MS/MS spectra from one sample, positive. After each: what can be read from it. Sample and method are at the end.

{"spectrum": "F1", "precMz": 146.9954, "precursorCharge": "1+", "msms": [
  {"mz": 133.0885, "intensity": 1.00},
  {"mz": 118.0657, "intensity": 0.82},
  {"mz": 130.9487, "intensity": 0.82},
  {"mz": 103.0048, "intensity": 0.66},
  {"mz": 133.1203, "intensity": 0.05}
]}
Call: Tentative composition C4H4ClN2O2+. This scan alone may not settle the call. Much of the strong signal is not assigned to this ion. Retention 68 s.

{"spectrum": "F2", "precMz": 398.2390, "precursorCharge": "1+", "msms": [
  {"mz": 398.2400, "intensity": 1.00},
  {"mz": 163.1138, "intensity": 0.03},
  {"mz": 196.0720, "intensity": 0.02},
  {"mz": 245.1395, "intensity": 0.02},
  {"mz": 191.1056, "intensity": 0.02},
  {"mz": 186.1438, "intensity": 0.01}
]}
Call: Tentative composition C21H33N3NaO3+. Another ion of the same compound would help confirm this. Confidence 0.71. Retention 163 s.

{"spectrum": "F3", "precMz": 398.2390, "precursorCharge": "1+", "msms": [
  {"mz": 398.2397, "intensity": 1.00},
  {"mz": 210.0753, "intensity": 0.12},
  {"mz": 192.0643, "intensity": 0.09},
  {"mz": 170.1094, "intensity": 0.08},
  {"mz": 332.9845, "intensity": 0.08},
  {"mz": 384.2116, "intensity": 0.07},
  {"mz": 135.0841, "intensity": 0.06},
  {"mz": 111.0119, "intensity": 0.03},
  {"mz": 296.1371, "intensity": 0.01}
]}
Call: Tentatively CC(C)(C)C(=O)Nc1cc(NC(=O)C(C)(C)C)cc(NC(=O)C(C)(C)C)c1 (C21H33N3O3, [M+Na]+). Another ion of the same compound would help confirm this. Confidence 0.60. Retention 163 s.
Annotated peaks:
398.2397 precursor
296.1371 C15H19N3NaO2+ (loss of C6H14O)

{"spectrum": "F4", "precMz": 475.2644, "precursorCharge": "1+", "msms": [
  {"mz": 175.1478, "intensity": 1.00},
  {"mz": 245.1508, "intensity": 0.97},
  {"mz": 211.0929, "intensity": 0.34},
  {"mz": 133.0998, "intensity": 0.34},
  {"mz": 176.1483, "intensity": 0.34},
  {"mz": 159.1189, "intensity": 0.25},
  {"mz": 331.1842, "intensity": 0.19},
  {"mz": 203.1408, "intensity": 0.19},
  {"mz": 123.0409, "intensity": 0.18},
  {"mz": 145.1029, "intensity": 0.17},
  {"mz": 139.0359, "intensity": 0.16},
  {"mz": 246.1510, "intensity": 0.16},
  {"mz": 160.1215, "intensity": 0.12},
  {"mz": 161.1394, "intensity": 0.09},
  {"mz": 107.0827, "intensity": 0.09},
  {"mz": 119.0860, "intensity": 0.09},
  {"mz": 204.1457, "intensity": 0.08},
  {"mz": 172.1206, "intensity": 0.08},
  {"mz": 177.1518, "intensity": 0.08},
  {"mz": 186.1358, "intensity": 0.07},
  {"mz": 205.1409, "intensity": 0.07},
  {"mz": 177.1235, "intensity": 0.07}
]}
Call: Low-mass fragments fit 161.1394 C6H17N4O+, 119.0860 C9H11+. No confident formula. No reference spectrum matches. Retention 188 s.

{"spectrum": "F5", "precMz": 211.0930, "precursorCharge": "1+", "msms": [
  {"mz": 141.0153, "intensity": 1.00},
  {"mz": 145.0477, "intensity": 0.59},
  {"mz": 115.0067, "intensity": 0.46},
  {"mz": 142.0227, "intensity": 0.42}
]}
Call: Tentative composition C9H16NaO4+. Confidence 0.56. Retention 255 s.
Annotated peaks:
145.0477 C4H10NaO4+ (loss of C5H6)
141.0153 C4H6NaO4+ (loss of C5H10)
Possible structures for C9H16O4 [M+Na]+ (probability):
2-methylbutyl 2-acetyloxyacetate, CCC(C)COC(=O)COC(C)=O: 0.24
4-(3-methylbutoxy)-4-oxobutanoic acid, CC(C)CCOC(=O)CCC(=O)O: 0.03
not listed: 0.73

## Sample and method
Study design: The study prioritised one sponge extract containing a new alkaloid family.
Sample: run type: standard; method: UPLC-QTOF MS/MS, Agilent 6545
Data set: Marine Specimens Lab
